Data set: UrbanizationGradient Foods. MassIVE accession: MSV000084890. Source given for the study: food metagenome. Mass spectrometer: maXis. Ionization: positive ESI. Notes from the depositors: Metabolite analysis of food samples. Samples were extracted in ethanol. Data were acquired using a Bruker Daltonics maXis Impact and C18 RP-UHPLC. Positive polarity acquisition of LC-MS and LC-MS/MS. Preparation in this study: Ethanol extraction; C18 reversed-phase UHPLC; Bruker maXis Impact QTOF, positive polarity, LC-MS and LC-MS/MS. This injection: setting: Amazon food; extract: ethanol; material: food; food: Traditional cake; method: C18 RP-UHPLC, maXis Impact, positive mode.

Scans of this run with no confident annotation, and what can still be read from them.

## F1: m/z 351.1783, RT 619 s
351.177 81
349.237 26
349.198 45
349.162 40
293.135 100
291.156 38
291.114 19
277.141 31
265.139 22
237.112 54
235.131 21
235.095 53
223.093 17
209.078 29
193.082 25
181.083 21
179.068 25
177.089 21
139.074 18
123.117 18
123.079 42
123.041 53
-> C17H28NaO6+; most likely C17H28O6 as [M+Na]+. No structure assigned.
Assigned peaks: 351.177 C17H28NaO6+ (precursor) | 293.135 C14H22NaO5+ (C3H6O lost) | 291.156 C15H24NaO4+ (C2H4O2 lost) | 237.112 C13H17O4+ | 223.093 C10H16NaO4+ | 209.078 C9H14NaO4+ | 181.083 C8H14NaO3+ | 179.068 C8H12NaO3+ | 177.089 C9H14NaO2+ | 139.074 C8H11O2+ | 123.117 C9H15+ | 123.079 C8H11O+

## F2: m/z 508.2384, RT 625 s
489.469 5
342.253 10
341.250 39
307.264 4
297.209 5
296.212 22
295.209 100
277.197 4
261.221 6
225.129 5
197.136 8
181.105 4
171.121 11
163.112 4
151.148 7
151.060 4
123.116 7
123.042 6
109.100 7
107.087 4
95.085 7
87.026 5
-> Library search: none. No formula scored well. Low-mass fragments fit 151.148 C11H19+, 123.116 C9H15+, 109.100 C8H13+, 95.085 C7H11+.

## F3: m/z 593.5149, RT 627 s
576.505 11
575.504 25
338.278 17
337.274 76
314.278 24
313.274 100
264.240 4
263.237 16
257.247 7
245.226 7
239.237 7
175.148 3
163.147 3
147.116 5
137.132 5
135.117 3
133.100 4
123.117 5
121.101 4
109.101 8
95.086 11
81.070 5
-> The ion is C37H69O5+.

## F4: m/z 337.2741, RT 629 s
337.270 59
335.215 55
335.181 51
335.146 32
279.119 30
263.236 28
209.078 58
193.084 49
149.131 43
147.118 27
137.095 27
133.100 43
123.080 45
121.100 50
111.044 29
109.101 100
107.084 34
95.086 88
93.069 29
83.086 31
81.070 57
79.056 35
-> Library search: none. No formula scored well. Low-mass fragments fit 133.100 C10H13+, 123.080 C8H11O+, 111.044 C6H7O2+, 109.101 C8H13+, 95.086 C7H11+, 93.069 C7H9+, 83.086 C6H11+.

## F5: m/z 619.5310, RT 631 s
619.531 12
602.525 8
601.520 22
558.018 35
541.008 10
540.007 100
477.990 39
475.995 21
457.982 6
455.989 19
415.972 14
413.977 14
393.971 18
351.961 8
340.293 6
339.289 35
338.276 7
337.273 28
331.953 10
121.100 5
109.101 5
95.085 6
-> Best ion formula, uncertain: C39H71O5+. Some main peaks are unassigned, so the spectrum may be mixed.

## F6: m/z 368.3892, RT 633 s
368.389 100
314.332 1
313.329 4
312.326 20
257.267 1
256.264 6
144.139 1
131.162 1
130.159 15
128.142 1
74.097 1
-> Best ion formula, uncertain: C24H50NO+. The call may need more than this one scan.

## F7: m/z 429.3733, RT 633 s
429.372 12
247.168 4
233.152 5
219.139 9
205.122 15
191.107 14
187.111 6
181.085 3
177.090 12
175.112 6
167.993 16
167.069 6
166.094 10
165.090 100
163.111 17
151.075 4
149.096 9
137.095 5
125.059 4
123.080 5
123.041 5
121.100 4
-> C29H49O2+; most likely C29H48O2 as [M+H]+. No structure assigned.
Chance of each structure for C29H48O2 [M+H]+: Cc1c(C)c2c(c(C)c1O)C=CC(C)(CCCC(C)CCCC(C)CCCC(C)C)O2: 0.30 | Cc1c(C)c2c(c(C)c1O)CCC(C)(CCCC(C)CCCC(C)CCC1CC1C)O2: 0.06 | other: 0.64
Assigned peaks: 429.372 C29H49O2+ (precursor) | 233.152 C15H21O2+ | 205.122 C13H17O2+ | 187.111 C13H15O+ | 177.090 C11H13O2+ | 175.112 C12H15O+ | 165.090 C10H13O2+ | 163.111 C11H15O+ | 151.075 C9H11O2+ | 149.096 C10H13O+ | 137.095 C9H13O+ | 125.059 C7H9O2+ | 123.080 C8H11O+

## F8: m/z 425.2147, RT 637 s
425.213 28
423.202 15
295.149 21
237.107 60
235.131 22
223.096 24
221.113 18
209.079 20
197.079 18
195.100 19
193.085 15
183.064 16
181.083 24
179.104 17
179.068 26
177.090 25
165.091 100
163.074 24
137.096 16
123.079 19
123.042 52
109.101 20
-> C20H34NaO8+; most likely C20H34O8 as [M+Na]+. No structure assigned. A better scan would help confirm this.
Assigned peaks: 425.213 C20H34NaO8+ (precursor) | 235.131 C14H19O3+ | 223.096 C12H15O4+ | 221.113 C11H18NaO3+ | 209.079 C11H13O4+ | 197.079 C8H14NaO4+ | 195.100 C11H15O3+ | 193.085 C11H13O3+ | 183.064 C9H11O4+ | 181.083 C8H14NaO3+ | 179.104 C9H16NaO2+ | 179.068 C8H12NaO3+ | 177.090 C11H13O2+ | 163.074 C10H11O2+ | 137.096 C9H13O+ | 123.079 C8H11O+ | 109.101 C8H13+

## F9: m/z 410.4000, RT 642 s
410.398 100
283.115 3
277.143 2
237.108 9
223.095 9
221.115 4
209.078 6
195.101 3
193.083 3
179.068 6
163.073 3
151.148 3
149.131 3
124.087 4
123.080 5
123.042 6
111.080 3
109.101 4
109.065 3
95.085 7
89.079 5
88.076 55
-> Best ion formula, uncertain: C26H52NO2+. The call may need more than this one scan.
Assigned peaks: 410.398 C26H52NO2+ (precursor) | 151.148 C11H19+ | 149.131 C11H17+ | 123.080 C8H11O+ | 111.080 C7H11O+ | 109.101 C8H13+ | 109.065 C7H9O+ | 95.085 C7H11+ | 88.076 C4H10NO+

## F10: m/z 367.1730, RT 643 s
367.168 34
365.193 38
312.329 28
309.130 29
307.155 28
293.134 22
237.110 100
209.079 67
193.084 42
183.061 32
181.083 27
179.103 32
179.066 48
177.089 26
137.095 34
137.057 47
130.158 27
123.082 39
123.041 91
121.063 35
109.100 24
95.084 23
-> Best ion formula, uncertain: C17H28NaO7+. A better scan would help confirm this.

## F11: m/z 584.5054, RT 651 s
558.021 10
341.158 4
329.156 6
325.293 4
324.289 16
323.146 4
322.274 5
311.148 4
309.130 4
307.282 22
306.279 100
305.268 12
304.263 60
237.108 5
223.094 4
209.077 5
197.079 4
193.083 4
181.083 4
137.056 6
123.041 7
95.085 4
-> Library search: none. Tentative formulas, best first: C38H66NO3+ (34% of fragment height).

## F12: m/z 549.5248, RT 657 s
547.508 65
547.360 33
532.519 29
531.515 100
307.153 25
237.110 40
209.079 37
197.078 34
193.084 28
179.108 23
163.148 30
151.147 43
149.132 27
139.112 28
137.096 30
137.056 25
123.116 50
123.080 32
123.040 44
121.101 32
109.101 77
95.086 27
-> Best ion formula, uncertain: C36H69O3+. A better scan would help confirm this.

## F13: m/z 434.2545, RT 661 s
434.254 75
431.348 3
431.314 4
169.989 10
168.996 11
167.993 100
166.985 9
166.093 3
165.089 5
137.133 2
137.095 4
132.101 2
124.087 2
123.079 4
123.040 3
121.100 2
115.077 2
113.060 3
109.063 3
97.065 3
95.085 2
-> Best ion formula, uncertain: C25H40NOS2+.
Chance of each structure for C25H39NOS2 [M+H]+: CCCCCCCCCCCCCCCCCC(=O)Sc1nc2ccccc2s1 (in silico): 0.11 | other: 0.89
Assigned peaks: 434.254 C25H40NOS2+ (precursor) | 167.993 C7H6NS2+ | 137.095 C9H13O+ | 123.079 C8H11O+

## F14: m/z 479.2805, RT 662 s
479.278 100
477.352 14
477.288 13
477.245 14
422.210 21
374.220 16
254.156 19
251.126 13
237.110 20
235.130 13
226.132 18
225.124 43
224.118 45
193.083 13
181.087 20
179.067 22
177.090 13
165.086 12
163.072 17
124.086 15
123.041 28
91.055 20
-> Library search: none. No formula scored well. Low-mass fragments fit 124.086 C6H10N3+.

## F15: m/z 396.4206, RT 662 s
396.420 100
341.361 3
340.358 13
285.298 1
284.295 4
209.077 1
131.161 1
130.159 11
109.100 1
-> Best ion formula, uncertain: C26H54NO+. A better scan would help confirm this.
